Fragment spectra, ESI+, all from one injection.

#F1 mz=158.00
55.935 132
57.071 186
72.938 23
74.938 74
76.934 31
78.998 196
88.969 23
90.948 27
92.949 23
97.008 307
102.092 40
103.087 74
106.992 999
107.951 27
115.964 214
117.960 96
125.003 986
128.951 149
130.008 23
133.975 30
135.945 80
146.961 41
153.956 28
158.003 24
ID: Likely inorganic or metal-containing ion. This scan alone may not settle the call. Confidence 0.78. It comes off at 4.5 min.

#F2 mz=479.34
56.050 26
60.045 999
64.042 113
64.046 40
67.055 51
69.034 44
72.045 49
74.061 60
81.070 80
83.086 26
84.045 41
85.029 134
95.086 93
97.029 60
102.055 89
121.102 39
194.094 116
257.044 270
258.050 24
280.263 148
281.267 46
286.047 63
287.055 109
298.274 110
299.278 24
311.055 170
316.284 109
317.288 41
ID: Small ions: 102.055 C4H8NO2+, 97.029 C5H5O2+, 95.086 C7H11+, 85.029 C4H5O2+, 81.070 C6H9+, 74.061 C3H8NO+, 67.055 C5H7+, 60.045 C2H6NO+. It comes off at 4.5 min.

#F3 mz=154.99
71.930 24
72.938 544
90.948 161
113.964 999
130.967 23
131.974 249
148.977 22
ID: Likely inorganic or metal-containing ion. Confidence 0.80. It comes off at 4.5 min.

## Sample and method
Organism or sample type: Euphorbiaceae
Acquired on: Q-Exactive Plus
Study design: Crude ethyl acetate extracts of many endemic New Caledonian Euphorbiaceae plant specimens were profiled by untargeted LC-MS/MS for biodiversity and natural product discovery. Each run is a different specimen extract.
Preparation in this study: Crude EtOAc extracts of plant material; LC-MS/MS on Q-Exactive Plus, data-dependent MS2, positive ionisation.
Setting: New Caledonia
Method: Q-Exactive Plus, ddMS2, positive mode
Material: plant crude extract
Extract: ethyl acetate
Study: New Caledonian Euphorbiaceae part2
Repository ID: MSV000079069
